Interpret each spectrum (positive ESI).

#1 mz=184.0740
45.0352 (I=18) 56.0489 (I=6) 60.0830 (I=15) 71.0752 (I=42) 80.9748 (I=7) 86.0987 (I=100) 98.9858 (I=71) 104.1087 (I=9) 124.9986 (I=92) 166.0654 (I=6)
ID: The ion is C5H15NO4P+. A better scan would help confirm this. Some main peaks are unassigned, so the spectrum may be mixed. RT 7.3 min.

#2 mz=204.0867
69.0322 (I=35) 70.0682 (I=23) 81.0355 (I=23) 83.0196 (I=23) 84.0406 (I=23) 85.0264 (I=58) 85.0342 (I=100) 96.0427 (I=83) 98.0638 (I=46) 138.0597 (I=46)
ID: The ion is C8H14NO5+. Some main peaks are unassigned, so the spectrum may be mixed. RT 7.3 min.

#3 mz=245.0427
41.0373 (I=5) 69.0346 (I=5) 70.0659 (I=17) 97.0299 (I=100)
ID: Candidate ion formulas, none certain: C7H10N4O4P+, score 0.24. Small ions: 70.0659 C4H8N+. Possible markers: 70.0659 (proline immonium). The spectrum may be mixed. RT 7.3 min.

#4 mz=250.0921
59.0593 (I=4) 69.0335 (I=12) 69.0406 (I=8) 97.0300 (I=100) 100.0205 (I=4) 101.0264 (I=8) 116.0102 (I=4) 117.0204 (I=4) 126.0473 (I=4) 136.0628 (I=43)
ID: The ion is C10H12N5O3+. Some main peaks are unassigned, so the spectrum may be mixed. RT 7.3 min.

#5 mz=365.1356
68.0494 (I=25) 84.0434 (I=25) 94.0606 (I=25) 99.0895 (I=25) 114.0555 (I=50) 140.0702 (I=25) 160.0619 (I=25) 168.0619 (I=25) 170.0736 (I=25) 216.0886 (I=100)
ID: Small ions: 114.0555 C5H8NO2+, 68.0494 C4H6N+. RT 7.3 min.

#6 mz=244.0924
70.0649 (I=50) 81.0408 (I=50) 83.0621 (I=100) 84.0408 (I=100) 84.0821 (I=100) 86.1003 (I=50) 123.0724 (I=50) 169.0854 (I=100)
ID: The ion is C9H14N3O5+. This ion alone may not settle the call. RT 7.3 min.

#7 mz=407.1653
84.0421 (I=12) 96.0443 (I=8)(C5H6NO+) 98.0585 (I=7)(C5H8NO+) 126.0553 (I=61)(C6H8NO2+) 138.0551 (I=100)(C7H8NO2+) 144.0630 (I=20) 168.0674 (I=27) 186.0762 (I=25)(C8H12NO4+) 204.0890 (I=24)
ID: Tentatively NAGOS-2, CC(=O)NC1C(O)OC(CO)C(OC2OC(CO)C(O)C(O)C2NC(C)=O)C1O (C16H28N2O11, [M+H-H2O]+). RT 7.3 min.
Candidates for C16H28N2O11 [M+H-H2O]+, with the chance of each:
- NAGOS-2, CC(=O)NC1C(O)OC(CO)C(OC2OC(CO)C(O)C(O)C2NC(C)=O)C1O, p=69%
- GlcpNAc-(1->3)-GalpNAc, CC(=O)NC1C(OC2C(O)C(CO)OC(O)C2NC(C)=O)OC(CO)C(O)C1O, p=7%
- CC(=O)NC1C(O)OC(COC2OC(CO)C(O)C(O)C2NC(C)=O)C(O)C1O, p=3%
- not listed, p=21%

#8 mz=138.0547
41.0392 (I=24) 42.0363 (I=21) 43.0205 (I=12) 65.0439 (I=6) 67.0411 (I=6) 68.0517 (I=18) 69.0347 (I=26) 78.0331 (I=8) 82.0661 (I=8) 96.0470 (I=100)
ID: The ion is C7H8NO2+. Possibly formed in the source. Some main peaks are unassigned, so the spectrum may be mixed. RT 7.3 min.

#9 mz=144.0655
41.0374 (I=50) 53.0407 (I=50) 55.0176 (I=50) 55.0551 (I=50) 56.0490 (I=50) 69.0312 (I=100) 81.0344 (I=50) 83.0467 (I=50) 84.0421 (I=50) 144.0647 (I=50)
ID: The ion is C6H10NO3+. Some main peaks are unassigned, so the spectrum may be mixed. RT 7.4 min.

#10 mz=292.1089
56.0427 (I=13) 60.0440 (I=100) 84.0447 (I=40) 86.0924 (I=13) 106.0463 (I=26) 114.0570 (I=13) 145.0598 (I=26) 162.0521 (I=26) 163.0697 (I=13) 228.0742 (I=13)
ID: Small ions: 145.0598 C5H9N2O3+, 84.0447 C4H6NO+, 60.0440 C2H6NO+. Possible markers: 84.0447 (glutamate or glutamine fragment). RT 7.4 min.

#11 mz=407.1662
60.0483 (I=7) 84.0446 (I=17)(C4H6NO+) 96.0443 (I=6)(C5H6NO+) 98.0585 (I=8)(C5H8NO+) 126.0521 (I=100) 138.0534 (I=53)(C7H8NO2+) 144.0646 (I=44)(C6H10NO3+) 168.0636 (I=18) 186.0704 (I=37) 204.0849 (I=28)(C8H14NO5+)
ID: The ion is C16H27N2O10+. RT 7.4 min.

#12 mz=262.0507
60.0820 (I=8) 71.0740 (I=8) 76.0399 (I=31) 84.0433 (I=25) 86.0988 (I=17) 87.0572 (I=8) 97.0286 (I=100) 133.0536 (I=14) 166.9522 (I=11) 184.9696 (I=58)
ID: Small ions: 76.0399 C2H6NO2+, 60.0820 C3H10N+. The spectrum may be mixed. RT 7.4 min.

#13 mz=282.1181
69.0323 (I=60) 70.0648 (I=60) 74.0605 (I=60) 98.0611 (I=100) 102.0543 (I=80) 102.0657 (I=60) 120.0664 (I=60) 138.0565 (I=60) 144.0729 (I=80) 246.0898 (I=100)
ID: Precursor loses C6H10O5 to 120.0664, C6H12O6 to 102.0543. Small ions: 102.0543 C4H8NO2+, 98.0611 C5H8NO+, 74.0605 C3H8NO+, 70.0648 C4H8N+. Possible markers: 70.0648 (proline immonium). RT 7.4 min.

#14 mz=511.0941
134.0264 (I=25) 146.9818 (I=25) 206.0487 (I=25) 226.0749 (I=25) 226.9505 (I=47) 322.9726 (I=34)(C9H9O9P2+) 328.0380 (I=67) 340.9752 (I=42) 452.0178 (I=100) 511.0979 (I=58)(C14H26N4NaO11P2+ (precursor))
ID: The ion is C14H26N4NaO11P2+. RT 7.4 min.

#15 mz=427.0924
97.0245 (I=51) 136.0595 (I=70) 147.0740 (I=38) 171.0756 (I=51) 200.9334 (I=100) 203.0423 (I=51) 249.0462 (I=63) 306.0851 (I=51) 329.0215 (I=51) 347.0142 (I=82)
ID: Unassigned. The spectrum may be mixed. RT 7.4 min.

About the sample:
Organism: Homo sapiens
Acquired on: ABI Sciex 6600 TripleTOF
Study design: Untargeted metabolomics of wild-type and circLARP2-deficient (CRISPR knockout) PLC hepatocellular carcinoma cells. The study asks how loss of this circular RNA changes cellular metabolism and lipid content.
Genotype: circLARP2 knockout
Strain: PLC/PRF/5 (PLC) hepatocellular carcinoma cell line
Material: Cultured cells
Run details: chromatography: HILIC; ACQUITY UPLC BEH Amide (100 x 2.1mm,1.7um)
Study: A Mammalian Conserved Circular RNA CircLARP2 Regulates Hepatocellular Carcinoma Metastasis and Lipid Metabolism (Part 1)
